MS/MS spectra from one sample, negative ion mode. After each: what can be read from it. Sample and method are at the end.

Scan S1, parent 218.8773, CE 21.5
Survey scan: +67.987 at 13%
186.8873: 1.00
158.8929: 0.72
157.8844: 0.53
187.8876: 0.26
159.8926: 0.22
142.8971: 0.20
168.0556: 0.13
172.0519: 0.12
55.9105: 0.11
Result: Reads as inorganic or metal-containing ion. Observed at 1055 s.

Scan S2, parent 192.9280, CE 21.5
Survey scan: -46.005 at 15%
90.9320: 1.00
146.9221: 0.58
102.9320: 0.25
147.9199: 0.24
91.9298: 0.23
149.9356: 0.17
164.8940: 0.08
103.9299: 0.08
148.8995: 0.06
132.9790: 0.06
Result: Reads as inorganic or metal-containing ion. Observed at 1059 s.

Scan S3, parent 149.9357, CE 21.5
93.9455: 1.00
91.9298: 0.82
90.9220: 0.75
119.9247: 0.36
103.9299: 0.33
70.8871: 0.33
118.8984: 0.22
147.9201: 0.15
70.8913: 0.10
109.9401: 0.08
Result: Reads as inorganic or metal-containing ion. Observed at 1066 s.

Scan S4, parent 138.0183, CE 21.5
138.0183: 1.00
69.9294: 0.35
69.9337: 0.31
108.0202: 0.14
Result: Reads as inorganic or metal-containing ion. A better scan would help confirm this. Observed at 1062 s.

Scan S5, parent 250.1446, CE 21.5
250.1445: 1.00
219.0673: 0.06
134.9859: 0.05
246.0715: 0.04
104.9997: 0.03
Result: Reads as inorganic or metal-containing ion. A better scan would help confirm this. Observed at 1064 s.

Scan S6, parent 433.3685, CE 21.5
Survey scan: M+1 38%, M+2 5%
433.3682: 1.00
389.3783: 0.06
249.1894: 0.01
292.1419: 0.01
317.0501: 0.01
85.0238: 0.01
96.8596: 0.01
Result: Best ion formula, uncertain: C28H49O3-. Observed at 1053 s.
Fragment ions: 389.3783 = C27H49O- (CO2 lost); 433.3682 = C28H49O3- precursor

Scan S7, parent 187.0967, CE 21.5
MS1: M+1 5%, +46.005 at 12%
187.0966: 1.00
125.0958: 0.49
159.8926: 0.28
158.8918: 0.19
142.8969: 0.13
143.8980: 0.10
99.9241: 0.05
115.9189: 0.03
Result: Reads as inorganic or metal-containing ion. A better scan would help confirm this. Observed at 1056 s.

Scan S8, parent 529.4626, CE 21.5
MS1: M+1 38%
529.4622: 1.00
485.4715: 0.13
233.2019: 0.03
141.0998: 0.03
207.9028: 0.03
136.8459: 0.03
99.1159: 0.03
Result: Best ion formula, uncertain: C35H61O3-. Observed at 1064 s.

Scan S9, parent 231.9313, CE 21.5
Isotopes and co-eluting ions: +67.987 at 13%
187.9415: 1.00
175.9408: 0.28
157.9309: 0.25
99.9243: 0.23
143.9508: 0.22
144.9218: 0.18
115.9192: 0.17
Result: Reads as inorganic or metal-containing ion. Observed at 1067 s.

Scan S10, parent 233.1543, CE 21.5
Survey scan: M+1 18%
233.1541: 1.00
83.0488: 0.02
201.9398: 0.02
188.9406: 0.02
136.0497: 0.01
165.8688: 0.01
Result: Reads as inorganic or metal-containing ion. A better scan would help confirm this. Observed at 1054 s.

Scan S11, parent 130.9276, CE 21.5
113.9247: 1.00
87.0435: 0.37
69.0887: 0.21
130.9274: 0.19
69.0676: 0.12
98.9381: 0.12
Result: Reads as inorganic or metal-containing ion. A better scan would help confirm this. The spectrum may be mixed. Observed at 1064 s.

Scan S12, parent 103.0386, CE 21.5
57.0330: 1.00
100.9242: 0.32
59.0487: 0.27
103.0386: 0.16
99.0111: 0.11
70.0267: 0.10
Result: Neutral losses: CO2 to 59.0487, CH2O2 to 57.0330. Observed at 1061 s.

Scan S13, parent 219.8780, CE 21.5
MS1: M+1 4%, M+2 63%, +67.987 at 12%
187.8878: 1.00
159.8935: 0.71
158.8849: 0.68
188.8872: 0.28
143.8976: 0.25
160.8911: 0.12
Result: Reads as inorganic or metal-containing ion. Observed at 1058 s.

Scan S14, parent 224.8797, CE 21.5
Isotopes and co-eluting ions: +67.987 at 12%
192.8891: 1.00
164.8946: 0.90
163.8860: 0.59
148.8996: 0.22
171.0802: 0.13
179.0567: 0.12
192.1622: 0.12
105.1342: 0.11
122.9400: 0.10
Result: Reads as inorganic or metal-containing ion. Observed at 1055 s.

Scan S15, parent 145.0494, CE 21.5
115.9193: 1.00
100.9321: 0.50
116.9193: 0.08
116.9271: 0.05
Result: Reads as inorganic or metal-containing ion. The spectrum may be mixed. Observed at 1061 s.

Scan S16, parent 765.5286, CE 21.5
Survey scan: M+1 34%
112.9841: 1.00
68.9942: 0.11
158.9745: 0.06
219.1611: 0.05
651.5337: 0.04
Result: Best ion formula, uncertain: C45H72F3O6-. This ion alone may not settle the call. Observed at 1065 s.

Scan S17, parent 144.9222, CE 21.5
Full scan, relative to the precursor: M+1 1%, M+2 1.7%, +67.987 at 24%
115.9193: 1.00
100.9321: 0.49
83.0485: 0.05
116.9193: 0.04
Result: Reads as inorganic or metal-containing ion. Observed at 1052 s.

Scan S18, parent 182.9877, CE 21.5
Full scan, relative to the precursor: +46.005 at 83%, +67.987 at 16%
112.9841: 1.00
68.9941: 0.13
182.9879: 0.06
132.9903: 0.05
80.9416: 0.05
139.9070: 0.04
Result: Reads as inorganic or metal-containing ion. A better scan would help confirm this. Observed at 1069 s.

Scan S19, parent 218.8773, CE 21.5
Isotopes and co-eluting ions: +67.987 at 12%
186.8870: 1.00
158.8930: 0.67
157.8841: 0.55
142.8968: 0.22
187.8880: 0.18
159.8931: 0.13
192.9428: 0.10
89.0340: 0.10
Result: Reads as inorganic or metal-containing ion. Observed at 1066 s.

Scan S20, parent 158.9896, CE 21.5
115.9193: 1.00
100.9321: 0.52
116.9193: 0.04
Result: Reads as inorganic or metal-containing ion. The spectrum may be mixed. Observed at 1057 s.

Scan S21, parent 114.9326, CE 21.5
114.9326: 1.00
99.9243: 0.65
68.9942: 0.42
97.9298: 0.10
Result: Reads as inorganic or metal-containing ion. A better scan would help confirm this. Observed at 1056 s.

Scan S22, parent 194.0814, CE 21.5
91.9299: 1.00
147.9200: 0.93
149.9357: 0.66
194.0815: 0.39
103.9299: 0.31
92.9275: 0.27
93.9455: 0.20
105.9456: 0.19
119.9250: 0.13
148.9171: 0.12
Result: Reads as inorganic or metal-containing ion. The spectrum may be mixed. Observed at 1054 s.

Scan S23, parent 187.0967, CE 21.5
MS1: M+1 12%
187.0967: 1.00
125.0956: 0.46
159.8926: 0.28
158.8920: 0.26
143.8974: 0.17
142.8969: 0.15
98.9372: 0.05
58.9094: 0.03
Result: Reads as inorganic or metal-containing ion. A better scan would help confirm this. Observed at 1067 s.

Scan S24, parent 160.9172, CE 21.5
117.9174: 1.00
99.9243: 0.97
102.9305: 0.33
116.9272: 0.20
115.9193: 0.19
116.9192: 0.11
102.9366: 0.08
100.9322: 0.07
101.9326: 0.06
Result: Reads as inorganic or metal-containing ion. The spectrum may be mixed. Observed at 1068 s.

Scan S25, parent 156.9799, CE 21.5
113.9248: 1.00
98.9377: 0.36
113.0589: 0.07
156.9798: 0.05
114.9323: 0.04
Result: Reads as inorganic or metal-containing ion. Observed at 1057 s.

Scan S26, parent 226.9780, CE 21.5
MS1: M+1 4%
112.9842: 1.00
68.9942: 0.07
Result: Reads as inorganic or metal-containing ion. A better scan would help confirm this. Observed at 1052 s.

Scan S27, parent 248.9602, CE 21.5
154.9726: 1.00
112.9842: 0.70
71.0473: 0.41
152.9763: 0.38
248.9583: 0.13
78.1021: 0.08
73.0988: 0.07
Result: Reads as inorganic or metal-containing ion. Observed at 1069 s.

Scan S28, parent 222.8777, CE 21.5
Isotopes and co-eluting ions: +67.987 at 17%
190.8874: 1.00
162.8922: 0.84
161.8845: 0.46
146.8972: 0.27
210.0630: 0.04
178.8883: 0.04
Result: Reads as inorganic or metal-containing ion. Observed at 1054 s.

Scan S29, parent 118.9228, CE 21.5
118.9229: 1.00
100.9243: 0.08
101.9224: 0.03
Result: Reads as inorganic or metal-containing ion. A better scan would help confirm this. Observed at 1055 s.

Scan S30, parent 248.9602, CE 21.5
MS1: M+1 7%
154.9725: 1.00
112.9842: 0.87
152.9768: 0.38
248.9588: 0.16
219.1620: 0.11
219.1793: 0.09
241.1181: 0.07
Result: Reads as inorganic or metal-containing ion. Observed at 1058 s.

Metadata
Species: Solanum lycopersicum
Mass spectrometer: Thermo Q Exactive Plus Orbitrap
This injection: method: C30 reversed phase, negative mode; material: roots; extract: isopropanol/chloroform/methanol lipid extraction; strain: Moneymaker; treatment: hypoxia (48 h waterlogging)
Project: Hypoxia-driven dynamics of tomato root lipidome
